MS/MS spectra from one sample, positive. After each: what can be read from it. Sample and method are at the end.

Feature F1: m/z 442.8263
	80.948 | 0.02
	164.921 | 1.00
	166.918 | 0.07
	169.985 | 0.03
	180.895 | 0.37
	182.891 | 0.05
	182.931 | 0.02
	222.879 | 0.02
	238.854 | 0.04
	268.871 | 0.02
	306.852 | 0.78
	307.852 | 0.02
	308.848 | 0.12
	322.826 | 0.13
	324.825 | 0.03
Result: Reads as inorganic or metal-containing ion. Estimated probability 0.80. tR 0.6 min.

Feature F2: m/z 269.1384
	91.054 | 0.07 = C7H7+
	105.070 | 0.12 = C8H9+
	107.087 | 0.05 = C8H11+
	110.071 | 0.10
	117.071 | 0.08
	119.086 | 0.08 = C9H11+
	123.079 | 0.07
	128.062 | 0.14 = C10H8+•
	129.070 | 0.27 = C10H9+
	131.085 | 0.09 = C10H11+
	133.065 | 0.12 = C9H9O+
	133.100 | 0.05
	135.081 | 0.09 = C9H11O+
	137.058 | 0.09
	145.065 | 0.06 = C10H9O+
	145.100 | 0.06
	147.082 | 0.09
	149.095 | 0.09
	151.074 | 0.13
	157.065 | 1.00 = C11H9O+
	158.070 | 0.12
	159.080 | 0.16
	161.059 | 0.41
	161.098 | 0.11
	165.090 | 0.06
	175.072 | 0.07
	175.113 | 0.06
	185.062 | 0.10
	187.115 | 0.07
	191.071 | 0.05 = C11H11O3+
	191.110 | 0.06
	203.073 | 0.12
	205.124 | 0.05 = C13H17O2+
	207.103 | 0.06 = C12H15O3+
Result: Tentative composition C14H21O5+. Estimated probability 0.63. tR 3.9 min.

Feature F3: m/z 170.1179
	79.056 | 0.01
	82.066 | 0.01 = C5H8N+
	83.073 | 0.01
	84.081 | 0.03 = C5H10N+
	96.081 | 0.01 = C6H10N+
	97.088 | 0.01
	98.095 | 0.01
	98.985 | 0.01
	100.076 | 0.03 = C5H10NO+
	108.080 | 0.01 = C7H10N+
	109.006 | 0.01
	109.076 | 0.02
	110.062 | 0.01
	110.095 | 0.01
	124.111 | 0.01 = C8H14N+
	125.071 | 0.01
	128.071 | 0.13 = C6H10NO2+
	129.074 | 0.01
	150.067 | 0.01
	153.081 | 0.01
	154.087 | 0.01 = C8H12NO2+
	168.080 | 0.01
	168.100 | 0.01
	170.118 | 1.00 = C9H16NO2+ precursor
Result: C9H16NO2+; most likely C9H15NO2 as [M+H]+. No structure assigned. Estimated probability 0.85. tR 0.7 min.

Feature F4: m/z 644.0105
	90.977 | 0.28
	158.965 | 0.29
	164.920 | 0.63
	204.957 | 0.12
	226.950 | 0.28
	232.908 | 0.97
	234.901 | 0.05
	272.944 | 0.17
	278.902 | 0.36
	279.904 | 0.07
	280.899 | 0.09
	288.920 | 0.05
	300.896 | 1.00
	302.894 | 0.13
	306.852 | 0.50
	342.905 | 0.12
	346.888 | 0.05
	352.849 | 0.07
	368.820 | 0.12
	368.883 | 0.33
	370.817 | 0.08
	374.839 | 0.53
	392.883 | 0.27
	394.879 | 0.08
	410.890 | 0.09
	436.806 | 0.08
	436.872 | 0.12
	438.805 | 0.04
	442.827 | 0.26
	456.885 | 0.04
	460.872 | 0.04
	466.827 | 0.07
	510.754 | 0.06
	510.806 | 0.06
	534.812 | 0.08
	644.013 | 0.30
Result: Reads as inorganic or metal-containing ion. Estimated probability 0.65. tR 0.6 min.

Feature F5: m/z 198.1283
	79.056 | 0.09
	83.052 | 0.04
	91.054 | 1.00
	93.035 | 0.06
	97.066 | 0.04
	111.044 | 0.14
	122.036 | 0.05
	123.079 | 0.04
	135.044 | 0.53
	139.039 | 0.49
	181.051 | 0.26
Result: Tentative composition C14H16N+. Much of the strong signal is not assigned to this ion. tR 4.0 min.

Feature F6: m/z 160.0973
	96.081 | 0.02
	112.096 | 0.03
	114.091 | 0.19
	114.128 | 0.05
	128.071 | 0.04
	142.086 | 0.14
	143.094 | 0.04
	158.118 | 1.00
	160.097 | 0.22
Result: Tentative composition C7H14NO3+. Much of the strong signal is not assigned to this ion. tR 0.6 min.

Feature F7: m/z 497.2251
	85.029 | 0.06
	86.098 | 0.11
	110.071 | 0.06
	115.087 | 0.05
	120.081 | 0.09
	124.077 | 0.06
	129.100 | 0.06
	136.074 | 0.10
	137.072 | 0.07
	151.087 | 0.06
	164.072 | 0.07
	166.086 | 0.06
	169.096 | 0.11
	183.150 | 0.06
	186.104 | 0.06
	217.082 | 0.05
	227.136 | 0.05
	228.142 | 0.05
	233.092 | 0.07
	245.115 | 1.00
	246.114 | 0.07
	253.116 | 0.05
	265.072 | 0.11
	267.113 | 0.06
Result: Low-mass fragments fit 151.087 C8H11N2O+, 137.072 C7H9N2O+, 120.081 C8H10N+, 115.087 C5H11N2O+, 110.071 C5H8N3+, 85.029 C4H5O2+. tR 3.4 min.

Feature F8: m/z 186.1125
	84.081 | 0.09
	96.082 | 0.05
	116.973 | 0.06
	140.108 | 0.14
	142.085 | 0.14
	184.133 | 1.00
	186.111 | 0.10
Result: C9H16NO3+; most likely C9H15NO3 as [M+H]+. No structure assigned. Much of the strong signal is not assigned to this ion. tR 0.8 min.

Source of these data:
Species: Kyphosus
Mass spectrometer: maXis
Study design: Untargeted LC-MS/MS of digesta from gut subsections of Kyphosus fish (stomach, midgut, hindgut, pyloric caeca) to describe how gut metabolomes change along the gastrointestinal tract. The design is observational, with five fish sampled at several gut positions, paired with 16S microbiota profiling.
Preparation in this study: Digesta homogenized in 50% MeOH/H2O (1:20 w/v), extracted at 4 C, dried, reconstituted with sulfadimethoxine internal standard. Kinetex polar C18 column, water/acetonitrile with 0.1% formic acid, Bruker maXis HD qToF, ESI positive, DDA.
Run details: gut section: hindgut 2; method: polar C18, ESI positive, DDA, maXis HD; material: gut digesta; extract: 50% MeOH/H2O
Title: Fishgut Samples from Kona June 2019
